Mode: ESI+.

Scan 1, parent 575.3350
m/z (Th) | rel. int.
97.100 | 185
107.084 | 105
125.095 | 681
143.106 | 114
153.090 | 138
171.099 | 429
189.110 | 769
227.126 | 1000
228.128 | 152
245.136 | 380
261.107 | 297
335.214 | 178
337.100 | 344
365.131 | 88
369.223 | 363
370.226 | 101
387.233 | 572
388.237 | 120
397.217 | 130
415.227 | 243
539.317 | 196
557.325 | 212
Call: Losses from the precursor: H2O to 557.325, 2 H2O to 539.317. Low-mass fragments fit 97.100 C7H13+. Observed at 344 s.

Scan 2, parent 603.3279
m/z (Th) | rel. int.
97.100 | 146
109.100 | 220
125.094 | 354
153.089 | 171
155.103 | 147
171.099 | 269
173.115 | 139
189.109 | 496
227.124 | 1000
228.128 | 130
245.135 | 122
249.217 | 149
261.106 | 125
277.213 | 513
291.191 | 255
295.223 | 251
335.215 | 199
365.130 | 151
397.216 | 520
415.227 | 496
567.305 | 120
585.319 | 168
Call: Tentative composition C30H49O12+. The selected precursor is its M+2 isotope peak. Observed at 351 s.

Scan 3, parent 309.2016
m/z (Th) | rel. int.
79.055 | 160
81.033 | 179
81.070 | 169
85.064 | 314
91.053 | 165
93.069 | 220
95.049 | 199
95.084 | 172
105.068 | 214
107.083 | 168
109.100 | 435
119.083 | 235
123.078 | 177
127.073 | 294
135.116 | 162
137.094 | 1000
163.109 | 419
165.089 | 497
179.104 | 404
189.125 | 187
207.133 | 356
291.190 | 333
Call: Losses from the precursor: H2O to 291.190. Formula candidates: C13H29N2O6+ (95% of fragment height). The first would be C13H28N2O6 as [M+H]+. If C13H29N2O6+: fragment formulas: 291.190 C13H27N2O5+, 207.133 C8H19N2O4+, 189.125 C8H17N2O3+, 179.104 C6H15N2O4+, 165.089 C5H13N2O4+, 163.109 C6H15N2O3+, 137.094 C4H13N2O3+, 135.116 C10H15+, 123.078 C3H11N2O3+, 119.083 C4H11N2O2+, 109.100 C8H13+, 107.083 C3H11N2O2+, 105.068 C3H9N2O2+, 95.084 C7H11+, 95.049 C6H7O+, 93.069 C7H9+, 91.053 C7H7+, 85.064 C5H9O+, 81.070 C6H9+, 81.033 C5H5O+, 79.055 C6H7+. Observed at 351 s.

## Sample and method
Species: Homo sapiens
Instrument: maXis
Preparation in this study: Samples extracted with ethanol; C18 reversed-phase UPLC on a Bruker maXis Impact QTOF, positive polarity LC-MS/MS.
Clinical group: healthy late preterm infant
Material: oral cavity swab
Method: C18 RP-UPLC maXis Impact positive mode
